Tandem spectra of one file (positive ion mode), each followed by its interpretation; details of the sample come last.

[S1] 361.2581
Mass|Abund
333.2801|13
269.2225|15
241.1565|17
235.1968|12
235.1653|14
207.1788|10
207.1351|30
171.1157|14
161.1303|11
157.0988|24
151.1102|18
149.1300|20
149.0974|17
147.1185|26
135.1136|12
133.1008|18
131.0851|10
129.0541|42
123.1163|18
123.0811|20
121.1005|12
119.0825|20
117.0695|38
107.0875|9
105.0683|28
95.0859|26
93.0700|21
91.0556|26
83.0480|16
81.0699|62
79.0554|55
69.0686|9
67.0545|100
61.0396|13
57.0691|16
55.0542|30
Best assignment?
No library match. No confident formula. Low-mass fragments fit 133.1008 C10H13+, 131.0851 C10H11+, 129.0541 C6H9O3+, 123.1163 C9H15+, 121.1005 C9H13+, 117.0695 C9H9+, 93.0700 C7H9+, 81.0699 C6H9+, 67.0545 C5H7+, 55.0542 C4H7+.

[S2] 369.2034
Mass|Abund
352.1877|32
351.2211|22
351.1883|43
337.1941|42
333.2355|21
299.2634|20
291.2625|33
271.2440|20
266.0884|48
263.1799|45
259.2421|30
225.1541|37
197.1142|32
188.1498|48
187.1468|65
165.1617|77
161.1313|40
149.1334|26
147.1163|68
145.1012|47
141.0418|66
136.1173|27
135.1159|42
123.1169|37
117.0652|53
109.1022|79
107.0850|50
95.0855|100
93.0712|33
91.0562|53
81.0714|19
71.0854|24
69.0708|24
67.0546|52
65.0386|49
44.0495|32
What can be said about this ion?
Ion C21H30NaO4+, likely [M+Na]+ of C21H30O4; structure open.

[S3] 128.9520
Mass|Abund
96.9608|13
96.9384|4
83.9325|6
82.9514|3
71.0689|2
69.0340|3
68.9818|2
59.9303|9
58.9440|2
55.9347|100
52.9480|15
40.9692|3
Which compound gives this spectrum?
Reads as inorganic or metal-containing ion.

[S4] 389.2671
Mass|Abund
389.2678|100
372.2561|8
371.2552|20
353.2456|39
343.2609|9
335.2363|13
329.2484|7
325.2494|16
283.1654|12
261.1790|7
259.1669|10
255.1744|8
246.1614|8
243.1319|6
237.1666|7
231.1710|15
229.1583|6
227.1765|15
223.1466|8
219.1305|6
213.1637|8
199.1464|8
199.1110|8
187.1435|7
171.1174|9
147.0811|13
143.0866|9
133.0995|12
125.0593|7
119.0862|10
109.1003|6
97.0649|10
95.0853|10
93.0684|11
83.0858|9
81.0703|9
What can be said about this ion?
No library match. No confident formula. Losses from the precursor: H2O to 371.2552, 2 H2O to 353.2456, CH2O2 to 343.2609. Low-mass fragments fit 125.0593 C7H9O2+, 97.0649 C6H9O+, 95.0853 C7H11+, 83.0858 C6H11+.

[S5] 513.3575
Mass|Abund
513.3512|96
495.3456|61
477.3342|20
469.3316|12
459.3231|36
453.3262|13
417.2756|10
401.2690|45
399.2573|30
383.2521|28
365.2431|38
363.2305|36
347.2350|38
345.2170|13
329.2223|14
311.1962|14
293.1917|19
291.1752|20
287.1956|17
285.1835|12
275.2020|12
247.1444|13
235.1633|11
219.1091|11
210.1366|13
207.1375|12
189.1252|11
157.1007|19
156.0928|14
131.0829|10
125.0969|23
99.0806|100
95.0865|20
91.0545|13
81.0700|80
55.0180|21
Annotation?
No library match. No confident formula. Losses from the precursor: H2O to 495.3456. Low-mass fragments fit 157.1007 C12H13+, 99.0806 C6H11O+, 91.0545 C7H7+, 81.0700 C6H9+, 55.0180 C3H3O+.

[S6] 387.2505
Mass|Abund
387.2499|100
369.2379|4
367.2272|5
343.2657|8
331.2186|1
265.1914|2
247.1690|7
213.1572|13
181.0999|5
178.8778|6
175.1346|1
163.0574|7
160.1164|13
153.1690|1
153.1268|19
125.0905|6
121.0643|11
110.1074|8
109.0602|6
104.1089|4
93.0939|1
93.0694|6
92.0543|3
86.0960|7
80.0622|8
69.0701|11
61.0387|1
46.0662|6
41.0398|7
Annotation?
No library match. No confident formula. Low-mass fragments fit 153.1268 C10H17O+, 121.0643 C8H9O+, 93.0694 C7H9+, 86.0960 C5H12N+, 69.0701 C5H9+.

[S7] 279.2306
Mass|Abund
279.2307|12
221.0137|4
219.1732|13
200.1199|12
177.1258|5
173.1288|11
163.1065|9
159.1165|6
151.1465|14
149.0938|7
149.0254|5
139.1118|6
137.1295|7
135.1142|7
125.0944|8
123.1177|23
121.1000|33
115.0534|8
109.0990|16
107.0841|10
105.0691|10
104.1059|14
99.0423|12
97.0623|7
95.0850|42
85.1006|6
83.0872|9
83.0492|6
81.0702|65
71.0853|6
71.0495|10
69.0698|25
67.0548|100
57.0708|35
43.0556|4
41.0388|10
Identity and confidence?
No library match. No confident formula. Low-mass fragments fit 139.1118 C9H15O+, 95.0850 C7H11+, 85.1006 C6H13+, 83.0492 C5H7O+, 81.0702 C6H9+, 71.0853 C5H11+, 71.0495 C4H7O+, 69.0698 C5H9+, 41.0388 C3H5+.

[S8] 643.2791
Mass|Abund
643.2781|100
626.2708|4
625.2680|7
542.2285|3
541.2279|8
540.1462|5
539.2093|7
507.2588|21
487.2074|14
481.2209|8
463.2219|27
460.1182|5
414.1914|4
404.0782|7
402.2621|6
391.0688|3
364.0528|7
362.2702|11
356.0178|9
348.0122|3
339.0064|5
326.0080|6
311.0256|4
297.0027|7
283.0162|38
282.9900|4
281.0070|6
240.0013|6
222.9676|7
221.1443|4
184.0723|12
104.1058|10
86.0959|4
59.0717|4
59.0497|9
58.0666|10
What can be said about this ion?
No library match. Ranked ion formulas (unconfirmed): C32H43N4O8S+ 0.09. Losses from the precursor: H2O to 625.2680. Low-mass fragments fit 86.0959 C5H12N+.

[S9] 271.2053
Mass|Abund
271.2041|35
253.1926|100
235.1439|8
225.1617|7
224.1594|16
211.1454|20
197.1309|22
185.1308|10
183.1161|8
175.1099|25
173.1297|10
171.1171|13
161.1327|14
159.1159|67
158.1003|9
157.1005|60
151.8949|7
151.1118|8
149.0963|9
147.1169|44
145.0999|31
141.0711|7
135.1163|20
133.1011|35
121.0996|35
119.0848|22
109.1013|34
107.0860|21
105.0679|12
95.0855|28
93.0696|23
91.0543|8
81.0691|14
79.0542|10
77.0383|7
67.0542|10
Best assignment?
Composition C19H27O+; not identified further. Likely class: Steroids and steroid derivatives.
Fragment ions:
67.0542: C5H7+
77.0383: C6H5+
79.0542: C6H7+
81.0691: C6H9+
91.0543: C7H7+
93.0696: C7H9+
95.0855: C7H11+
107.0860: C8H11+
109.1013: C8H13+
119.0848: C9H11+
133.1011: C10H13+
135.1163: C10H15+
147.1169: C11H15+
149.0963: C10H13O+
151.1118: C10H15O+
157.1005: C12H13+
159.1159: C12H15+
161.1327: C12H17+
171.1171: C13H15+
183.1161: C14H15+ (C5H12O lost)
271.2041: precursor

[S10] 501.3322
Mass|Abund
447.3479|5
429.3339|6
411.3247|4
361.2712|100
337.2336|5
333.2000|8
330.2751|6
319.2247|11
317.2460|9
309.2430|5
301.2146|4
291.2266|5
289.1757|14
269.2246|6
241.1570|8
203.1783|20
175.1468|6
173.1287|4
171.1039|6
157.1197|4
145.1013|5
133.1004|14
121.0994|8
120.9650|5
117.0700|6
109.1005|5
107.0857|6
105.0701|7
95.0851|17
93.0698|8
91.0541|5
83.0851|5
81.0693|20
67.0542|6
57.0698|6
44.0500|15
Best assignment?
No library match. No confident formula. Low-mass fragments fit 145.1013 C11H13+, 117.0700 C9H9+, 107.0857 C8H11+, 105.0701 C8H9+, 95.0851 C7H11+, 93.0698 C7H9+, 91.0541 C7H7+, 81.0693 C6H9+, 67.0542 C5H7+, 57.0698 C4H9+.

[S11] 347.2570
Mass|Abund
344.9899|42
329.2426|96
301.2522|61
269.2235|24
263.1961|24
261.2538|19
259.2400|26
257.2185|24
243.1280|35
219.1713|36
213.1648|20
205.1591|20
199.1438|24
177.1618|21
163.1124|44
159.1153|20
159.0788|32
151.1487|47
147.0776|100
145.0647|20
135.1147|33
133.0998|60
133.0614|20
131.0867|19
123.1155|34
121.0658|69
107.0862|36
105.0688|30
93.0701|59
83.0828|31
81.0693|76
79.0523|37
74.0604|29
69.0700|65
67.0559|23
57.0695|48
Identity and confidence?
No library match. No confident formula. Losses from the precursor: CH2O2 to 301.2522. Low-mass fragments fit 93.0701 C7H9+, 81.0693 C6H9+, 74.0604 C3H8NO+, 69.0700 C5H9+, 57.0695 C4H9+.

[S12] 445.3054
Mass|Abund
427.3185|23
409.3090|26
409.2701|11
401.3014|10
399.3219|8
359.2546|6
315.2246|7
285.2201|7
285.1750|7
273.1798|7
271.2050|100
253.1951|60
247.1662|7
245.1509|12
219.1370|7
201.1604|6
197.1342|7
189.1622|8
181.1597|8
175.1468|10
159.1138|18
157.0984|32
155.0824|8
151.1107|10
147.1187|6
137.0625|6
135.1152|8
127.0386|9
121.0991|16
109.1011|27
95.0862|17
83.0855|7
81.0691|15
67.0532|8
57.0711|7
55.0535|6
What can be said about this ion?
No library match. No confident formula. Low-mass fragments fit 127.0386 C6H7O3+, 109.1011 C8H13+, 83.0855 C6H11+.

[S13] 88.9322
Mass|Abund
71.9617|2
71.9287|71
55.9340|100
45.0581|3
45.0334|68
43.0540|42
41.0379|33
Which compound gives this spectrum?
Reads as inorganic or metal-containing ion. This scan alone may not settle the call.

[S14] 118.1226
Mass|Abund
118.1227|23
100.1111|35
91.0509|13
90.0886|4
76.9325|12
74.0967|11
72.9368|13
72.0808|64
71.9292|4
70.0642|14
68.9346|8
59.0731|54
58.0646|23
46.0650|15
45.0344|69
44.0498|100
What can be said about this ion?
Tentatively N,N-Diethylethanolamine, CCN(CC)CCO (C6H15NO, [M+H]+). This spectrum alone may not be enough to confirm it.
Fragment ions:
44.0498: C2H6N+ (C4H10O lost)
45.0344: C2H5O+ (C4H11N lost)
46.0650: C2H8N+ (C4H8O lost)
58.0646: C3H8N+ (C3H8O lost)
70.0642: C4H8N+ (C2H8O lost)
72.0808: C4H10N+ (C2H6O lost)
74.0967: C4H12N+ (C2H4O lost)
100.1111: C6H14N+ (H2O lost)
118.1227: precursor
Possible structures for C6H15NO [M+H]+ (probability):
55% N,N-Diethylethanolamine, CCN(CC)CCO
45% not listed

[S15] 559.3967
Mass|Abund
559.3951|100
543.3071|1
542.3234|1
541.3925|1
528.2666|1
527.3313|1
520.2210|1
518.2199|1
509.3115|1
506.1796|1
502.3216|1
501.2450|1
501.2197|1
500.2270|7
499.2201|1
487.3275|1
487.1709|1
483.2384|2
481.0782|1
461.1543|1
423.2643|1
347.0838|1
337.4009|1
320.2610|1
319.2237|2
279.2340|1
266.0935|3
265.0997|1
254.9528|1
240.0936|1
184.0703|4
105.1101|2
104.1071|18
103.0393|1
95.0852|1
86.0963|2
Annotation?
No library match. No confident formula. Low-mass fragments fit 104.1071 C5H14NO+, 95.0852 C7H11+, 86.0963 C5H12N+.

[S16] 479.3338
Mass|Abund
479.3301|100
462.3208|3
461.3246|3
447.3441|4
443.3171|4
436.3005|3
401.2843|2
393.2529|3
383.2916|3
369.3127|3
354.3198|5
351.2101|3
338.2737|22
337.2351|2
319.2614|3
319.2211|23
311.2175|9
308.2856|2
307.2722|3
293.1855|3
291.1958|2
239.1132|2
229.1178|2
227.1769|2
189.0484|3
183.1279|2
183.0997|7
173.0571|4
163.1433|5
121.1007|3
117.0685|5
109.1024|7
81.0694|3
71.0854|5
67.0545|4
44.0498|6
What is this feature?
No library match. No confident formula. Low-mass fragments fit 121.1007 C9H13+, 81.0694 C6H9+, 71.0854 C5H11+, 67.0545 C5H7+, 44.0498 C2H6N+.

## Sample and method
Sample origin: Homo sapiens
Mass spectrometer: 6545 Q-TOF LC/MS
Dataset: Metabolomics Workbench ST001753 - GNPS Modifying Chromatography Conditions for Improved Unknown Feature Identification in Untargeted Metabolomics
